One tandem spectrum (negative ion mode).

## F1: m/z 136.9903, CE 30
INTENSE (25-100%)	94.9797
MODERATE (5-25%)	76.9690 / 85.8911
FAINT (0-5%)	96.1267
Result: Ion formula probably C3H5O4S-. Confidence 0.63. It comes off at 14.5 min.
Peak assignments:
  76.9690 CHO2S- (loss of C2H4O2)
  94.9797 CH3O3S- (loss of C2H2O)

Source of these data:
Source: Mus musculus
MS platform: Thermo Q Exactive HF-X Orbitrap
Treatment: fed (control)
Material: Liver
Extract: acetonitrile/methanol/water 4/4/2
Method: HILIC negative mode
Genotype: wild type
Study: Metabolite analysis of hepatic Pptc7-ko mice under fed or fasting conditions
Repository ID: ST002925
